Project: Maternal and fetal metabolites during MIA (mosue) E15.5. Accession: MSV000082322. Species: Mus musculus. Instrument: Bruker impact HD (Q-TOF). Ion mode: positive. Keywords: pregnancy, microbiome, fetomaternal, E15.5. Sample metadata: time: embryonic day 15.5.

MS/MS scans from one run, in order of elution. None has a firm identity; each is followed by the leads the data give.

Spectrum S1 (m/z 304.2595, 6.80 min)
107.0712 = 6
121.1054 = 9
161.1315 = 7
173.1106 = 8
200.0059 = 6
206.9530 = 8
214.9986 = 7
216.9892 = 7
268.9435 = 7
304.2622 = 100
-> Composition C18H35NNaO+; not identified further. Another ion of the same compound would help confirm this.

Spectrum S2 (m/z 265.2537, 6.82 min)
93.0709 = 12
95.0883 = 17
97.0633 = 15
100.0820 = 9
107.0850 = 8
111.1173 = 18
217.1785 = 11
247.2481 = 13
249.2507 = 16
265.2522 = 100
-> Composition C18H33O+; not identified further. A better scan would help confirm this.

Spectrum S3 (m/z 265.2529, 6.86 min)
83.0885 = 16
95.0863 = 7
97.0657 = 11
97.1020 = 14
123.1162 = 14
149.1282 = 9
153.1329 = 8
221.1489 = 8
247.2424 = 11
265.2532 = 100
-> Composition C18H33O+; not identified further.

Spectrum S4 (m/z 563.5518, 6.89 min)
247.2403 = 9 = C18H31+
265.2531 = 11 = C18H33O+
282.2791 = 100 = C18H36NO+
283.2826 = 28
284.2852 = 8
-> Composition C36H71N2O2+; not identified further. A better scan would help confirm this.

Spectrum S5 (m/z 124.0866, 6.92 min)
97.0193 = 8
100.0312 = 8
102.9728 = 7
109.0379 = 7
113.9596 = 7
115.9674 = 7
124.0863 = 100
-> Likely formula C6H9N3 ([M+H]+, ion C6H10N3+).

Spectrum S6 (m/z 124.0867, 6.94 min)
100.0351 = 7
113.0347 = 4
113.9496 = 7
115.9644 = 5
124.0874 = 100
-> Likely formula C6H9N3 ([M+H]+, ion C6H10N3+).

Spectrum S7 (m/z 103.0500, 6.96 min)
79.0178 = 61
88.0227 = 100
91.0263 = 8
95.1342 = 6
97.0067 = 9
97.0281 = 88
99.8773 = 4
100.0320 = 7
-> Tentative composition C3H7N2O2+. A better scan would help confirm this. Some main peaks are unassigned, so the spectrum may be mixed.

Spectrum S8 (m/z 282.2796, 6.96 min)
83.0854 = 5 = C6H11+
97.1016 = 6 = C7H13+
121.1010 = 3 = C9H13+
125.0967 = 3 = C8H13O+
128.1069 = 3 = C7H14NO+
135.1159 = 3 = C10H15+
247.2418 = 6 = C18H31+ loss of H2O + NH3
265.2528 = 12 = C18H33O+ loss of NH3
266.2561 = 3
282.2796 = 100 = C18H36NO+ precursor
-> A weak lead: FA 18:1 amide, C18H35NO, [M+H]+.
